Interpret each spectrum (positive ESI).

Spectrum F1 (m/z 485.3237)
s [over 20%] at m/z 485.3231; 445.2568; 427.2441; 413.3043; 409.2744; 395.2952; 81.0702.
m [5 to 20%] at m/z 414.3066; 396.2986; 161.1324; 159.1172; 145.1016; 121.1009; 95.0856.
Low-mass fragments fit 161.1324 C12H17+, 159.1172 C12H15+, 145.1016 C11H13+, 121.1009 C9H13+, 95.0856 C7H11+, 81.0702 C6H9+. Eluted at 4.8 min.

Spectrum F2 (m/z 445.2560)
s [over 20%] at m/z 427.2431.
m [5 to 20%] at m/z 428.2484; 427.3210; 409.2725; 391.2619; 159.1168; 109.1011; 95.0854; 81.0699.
C24H38NaO6+; most likely C24H38O6 as [M+Na]+. No structure assigned. Eluted at 4.8 min.

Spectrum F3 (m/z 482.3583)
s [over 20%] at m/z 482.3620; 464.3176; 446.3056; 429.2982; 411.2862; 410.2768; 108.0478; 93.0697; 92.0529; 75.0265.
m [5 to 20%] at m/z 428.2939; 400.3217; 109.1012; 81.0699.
Low-mass fragments fit 109.1012 C8H13+, 93.0697 C7H9+, 81.0699 C6H9+. Eluted at 4.9 min.

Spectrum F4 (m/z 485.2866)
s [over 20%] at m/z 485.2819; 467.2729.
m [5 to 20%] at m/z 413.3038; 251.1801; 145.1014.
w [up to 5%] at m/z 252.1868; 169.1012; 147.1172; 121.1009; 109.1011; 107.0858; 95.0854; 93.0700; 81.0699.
Low-mass fragments fit 169.1012 C13H13+, 147.1172 C11H15+, 145.1014 C11H13+, 121.1009 C9H13+, 109.1011 C8H13+, 107.0858 C8H11+, 95.0854 C7H11+, 93.0700 C7H9+, 81.0699 C6H9+. Eluted at 4.9 min.

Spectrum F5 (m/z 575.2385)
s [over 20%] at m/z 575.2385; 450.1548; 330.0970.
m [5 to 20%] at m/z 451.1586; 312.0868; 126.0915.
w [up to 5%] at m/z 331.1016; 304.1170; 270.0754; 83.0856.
Candidate ion formulas, none certain: C24H39N4O10S+ 0.09. Low-mass fragments fit 126.0915 C7H12NO+. Eluted at 5.0 min.

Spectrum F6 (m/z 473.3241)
s [over 20%] at m/z 473.3265 [precursor]; 432.2801; 95.0856 [C7H11+]; 81.0700 [C6H9+].
m [5 to 20%] at m/z 185.1329 [C14H17+]; 173.1326 [C13H17+]; 147.1168 [C11H15+]; 145.1018 [C11H13+]; 133.1011 [C10H13+]; 121.1011 [C9H13+]; 119.0852 [C9H11+]; 109.1012 [C8H13+]; 107.0853 [C8H11+]; 93.0700 [C7H9+].
Composition C29H45O5+; not identified further. A better scan would help confirm this. Estimated probability 0.93. Eluted at 5.0 min.

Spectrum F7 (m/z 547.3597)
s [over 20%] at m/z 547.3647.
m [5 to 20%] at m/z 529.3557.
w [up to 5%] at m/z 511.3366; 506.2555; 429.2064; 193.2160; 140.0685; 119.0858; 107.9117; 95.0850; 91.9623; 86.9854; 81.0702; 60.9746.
Low-mass fragments fit 119.0858 C9H11+, 95.0850 C7H11+, 81.0702 C6H9+. Eluted at 5.0 min.

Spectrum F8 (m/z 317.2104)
s [over 20%] at m/z 317.2103 [precursor]; 218.1906; 180.1018.
m [5 to 20%] at m/z 299.2346; 281.2264; 271.2058 [C19H27O+ loss of CH2O2]; 173.1328 [C13H17+]; 161.1336; 147.1170 [C11H15+]; 121.1007 [C9H13+]; 109.1014 [C8H13+]; 107.0856 [C8H11+]; 95.0853 [C7H11+]; 81.0701 [C6H9+].
Composition C20H29O3+; not identified further. Estimated probability 0.99. Eluted at 5.1 min.

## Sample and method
Source: Rattus norvegicus
Mass spectrometer: maXis
Sample: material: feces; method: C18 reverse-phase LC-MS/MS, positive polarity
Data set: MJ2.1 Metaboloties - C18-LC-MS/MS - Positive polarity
